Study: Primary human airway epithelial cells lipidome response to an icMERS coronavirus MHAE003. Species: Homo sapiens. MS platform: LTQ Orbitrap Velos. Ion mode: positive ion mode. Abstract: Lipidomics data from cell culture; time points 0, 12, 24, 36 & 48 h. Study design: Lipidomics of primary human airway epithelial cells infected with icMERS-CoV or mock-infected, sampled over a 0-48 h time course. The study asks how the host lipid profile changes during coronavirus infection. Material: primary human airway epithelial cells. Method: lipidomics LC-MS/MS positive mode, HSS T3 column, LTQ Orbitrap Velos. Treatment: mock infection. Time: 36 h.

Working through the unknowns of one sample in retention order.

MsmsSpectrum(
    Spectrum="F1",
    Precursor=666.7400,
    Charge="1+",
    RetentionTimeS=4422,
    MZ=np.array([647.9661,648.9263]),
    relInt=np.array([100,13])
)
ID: Reads as inorganic or metal-containing ion. This scan alone may not settle the call.

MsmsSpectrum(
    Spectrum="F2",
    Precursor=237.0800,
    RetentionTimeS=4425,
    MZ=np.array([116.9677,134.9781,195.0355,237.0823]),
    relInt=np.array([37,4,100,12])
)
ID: Likely calcium adduct ion: CaC8H21O3S+.

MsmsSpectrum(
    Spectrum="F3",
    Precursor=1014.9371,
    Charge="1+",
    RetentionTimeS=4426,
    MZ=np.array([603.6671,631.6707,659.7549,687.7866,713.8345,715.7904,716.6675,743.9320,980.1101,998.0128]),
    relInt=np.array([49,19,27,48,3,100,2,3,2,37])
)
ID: Best ion formula, uncertain: C65H124NO6+.
Fragment ions: 631.6707: C44H87O+

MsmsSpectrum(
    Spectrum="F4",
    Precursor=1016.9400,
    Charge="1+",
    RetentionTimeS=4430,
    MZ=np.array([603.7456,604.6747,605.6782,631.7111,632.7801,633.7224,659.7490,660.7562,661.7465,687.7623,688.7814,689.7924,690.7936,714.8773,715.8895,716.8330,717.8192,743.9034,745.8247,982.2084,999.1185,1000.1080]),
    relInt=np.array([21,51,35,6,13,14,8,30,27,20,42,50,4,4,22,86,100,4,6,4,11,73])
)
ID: Best ion formula, uncertain: C65H124NO6+. The selected precursor is its M+2 isotope peak.

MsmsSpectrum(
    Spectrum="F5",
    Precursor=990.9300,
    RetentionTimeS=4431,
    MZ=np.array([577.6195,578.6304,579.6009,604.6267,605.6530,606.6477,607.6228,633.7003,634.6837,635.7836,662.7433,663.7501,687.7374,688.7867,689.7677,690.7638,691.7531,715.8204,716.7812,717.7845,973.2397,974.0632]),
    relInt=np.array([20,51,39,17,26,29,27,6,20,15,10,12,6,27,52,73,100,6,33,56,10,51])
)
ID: Best ion formula, uncertain: C63H122NO6+. The selected precursor is its M+2 isotope peak.

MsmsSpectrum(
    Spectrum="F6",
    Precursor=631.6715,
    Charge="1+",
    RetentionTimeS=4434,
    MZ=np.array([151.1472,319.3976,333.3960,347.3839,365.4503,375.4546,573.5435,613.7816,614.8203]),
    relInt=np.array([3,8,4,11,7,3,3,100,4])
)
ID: The ion is C44H87O+. This scan alone may not settle the call. Much of the strong signal is not assigned to this ion.

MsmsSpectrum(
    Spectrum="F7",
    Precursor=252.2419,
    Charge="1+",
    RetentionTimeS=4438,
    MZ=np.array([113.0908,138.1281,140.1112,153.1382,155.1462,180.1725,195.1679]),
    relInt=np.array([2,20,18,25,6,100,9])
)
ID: Best ion formula, uncertain: C15H30N3+. This scan alone may not settle the call. Much of the strong signal is not assigned to this ion.

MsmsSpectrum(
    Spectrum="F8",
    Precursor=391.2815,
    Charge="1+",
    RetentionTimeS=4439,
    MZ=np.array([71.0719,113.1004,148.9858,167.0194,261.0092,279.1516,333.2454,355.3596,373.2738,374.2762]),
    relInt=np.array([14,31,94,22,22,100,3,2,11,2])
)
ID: Best ion formula, uncertain: C24H39O4+. This scan alone may not settle the call. Much of the strong signal is not assigned to this ion.
